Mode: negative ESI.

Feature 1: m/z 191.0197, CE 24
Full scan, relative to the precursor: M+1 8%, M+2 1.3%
57.033=6 59.012=5 63.973=3 70.879=2 78.958=6 85.028=19 [C4H5O2-] 87.007=31 [C3H3O3-] 92.076=5 105.044=4 111.008=100 [C5H3O3-]
112.011=7 129.018=8 [C5H5O4-] 137.028=3 154.197=2 173.009=4 191.020=19 [C6H7O7- (precursor)]
Annotation: Tentative composition C6H7O7-. The call may need more than this one scan. tR 1.0 min.
Possible structures for C6H8O7 [M-H]- (probability): O=C1OC(C(O)CO)C(O)=C1OO, p=0.07 | 5-[(1S)-1,2-dihydroxyethyl]-3,3-dihydroxyoxolane-2,4-dione, O=C1OC(C(O)CO)C(=O)C1(O)O, p=0.06 | dehydroascorbate (bicyclic form), O=C1OC2C(O)COC2(O)C1(O)O, p=0.04 | 5-[(1S)-1,2-dihydroxyethyl]-3,4,5-trihydroxyfuran-2-one, O=C1OC(O)(C(O)CO)C(O)=C1O, p=0.03 | none of these, p=0.80

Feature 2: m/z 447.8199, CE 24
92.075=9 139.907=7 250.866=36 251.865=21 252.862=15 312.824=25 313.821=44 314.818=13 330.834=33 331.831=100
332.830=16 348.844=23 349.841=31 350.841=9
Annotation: Reads as inorganic or metal-containing ion. tR 1.0 min.

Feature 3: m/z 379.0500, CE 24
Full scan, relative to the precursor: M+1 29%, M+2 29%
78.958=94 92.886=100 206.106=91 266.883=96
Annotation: Reads as inorganic or metal-containing ion. tR 1.0 min.

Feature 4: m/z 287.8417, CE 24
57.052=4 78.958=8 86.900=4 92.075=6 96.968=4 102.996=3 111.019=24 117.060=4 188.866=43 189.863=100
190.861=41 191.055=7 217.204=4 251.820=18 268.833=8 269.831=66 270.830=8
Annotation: Reads as inorganic or metal-containing ion. tR 1.0 min.

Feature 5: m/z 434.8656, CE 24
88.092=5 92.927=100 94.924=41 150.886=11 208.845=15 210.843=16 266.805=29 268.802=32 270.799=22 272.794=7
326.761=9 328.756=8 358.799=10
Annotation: Reads as inorganic or metal-containing ion. tR 1.0 min.

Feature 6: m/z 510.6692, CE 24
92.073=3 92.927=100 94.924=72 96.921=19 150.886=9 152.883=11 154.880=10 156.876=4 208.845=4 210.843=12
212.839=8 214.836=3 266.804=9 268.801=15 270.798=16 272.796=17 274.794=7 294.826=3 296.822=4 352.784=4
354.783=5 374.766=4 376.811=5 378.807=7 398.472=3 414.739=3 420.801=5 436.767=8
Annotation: Reads as inorganic or metal-containing ion. The spectrum may be mixed. tR 1.1 min.

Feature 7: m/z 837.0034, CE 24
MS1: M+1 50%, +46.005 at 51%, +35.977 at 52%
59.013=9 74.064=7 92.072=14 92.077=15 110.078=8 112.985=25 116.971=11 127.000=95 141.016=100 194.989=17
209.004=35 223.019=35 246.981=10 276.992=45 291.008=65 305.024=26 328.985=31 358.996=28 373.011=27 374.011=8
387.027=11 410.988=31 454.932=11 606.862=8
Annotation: Formula: undetermined. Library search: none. tR 1.2 min.

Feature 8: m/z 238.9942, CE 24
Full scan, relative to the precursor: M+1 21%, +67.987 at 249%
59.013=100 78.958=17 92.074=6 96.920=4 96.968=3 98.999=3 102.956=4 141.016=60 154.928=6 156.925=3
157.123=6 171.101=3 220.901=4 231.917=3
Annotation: Probably not a sample metabolite as such: salt cluster ion, C4H9O8PNa-. tR 1.2 min.

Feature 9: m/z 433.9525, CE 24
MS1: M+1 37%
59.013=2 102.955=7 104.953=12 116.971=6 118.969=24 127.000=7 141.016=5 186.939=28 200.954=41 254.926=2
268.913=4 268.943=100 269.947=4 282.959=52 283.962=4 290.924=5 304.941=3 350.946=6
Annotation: Reads as inorganic or metal-containing ion. tR 1.2 min.

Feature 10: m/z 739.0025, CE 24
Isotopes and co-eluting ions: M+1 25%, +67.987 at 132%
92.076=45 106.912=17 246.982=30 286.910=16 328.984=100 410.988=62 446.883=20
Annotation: Ranked ion formulas (unconfirmed): C24H20O25P- (90% of fragment height). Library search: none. tR 1.2 min.

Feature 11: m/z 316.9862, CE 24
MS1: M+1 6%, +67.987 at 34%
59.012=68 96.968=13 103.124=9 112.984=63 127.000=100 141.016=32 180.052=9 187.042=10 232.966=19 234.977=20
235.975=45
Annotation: Formula: undetermined. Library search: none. tR 1.3 min.

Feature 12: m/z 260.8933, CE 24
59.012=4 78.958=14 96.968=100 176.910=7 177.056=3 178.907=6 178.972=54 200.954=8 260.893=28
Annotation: Reads as inorganic or metal-containing ion. The spectrum may be mixed. tR 1.3 min.

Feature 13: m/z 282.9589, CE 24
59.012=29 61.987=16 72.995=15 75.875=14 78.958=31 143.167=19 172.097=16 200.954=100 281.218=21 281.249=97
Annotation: Reads as inorganic or metal-containing ion. A better scan would help confirm this. The spectrum may be mixed. tR 1.6 min.

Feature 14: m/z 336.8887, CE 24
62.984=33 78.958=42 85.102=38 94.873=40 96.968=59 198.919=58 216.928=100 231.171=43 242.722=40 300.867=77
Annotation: Reads as inorganic or metal-containing ion. tR 1.6 min.

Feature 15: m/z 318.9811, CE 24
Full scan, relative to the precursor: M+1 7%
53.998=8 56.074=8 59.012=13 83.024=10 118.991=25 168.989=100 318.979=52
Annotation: Formula: undetermined. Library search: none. tR 3.1 min.

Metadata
Organism or sample type: Homo sapiens
MS platform: Thermo Q Exactive Orbitrap
Strain: mobilized peripheral blood CD34+ cells
Material: cultured cells
Sample: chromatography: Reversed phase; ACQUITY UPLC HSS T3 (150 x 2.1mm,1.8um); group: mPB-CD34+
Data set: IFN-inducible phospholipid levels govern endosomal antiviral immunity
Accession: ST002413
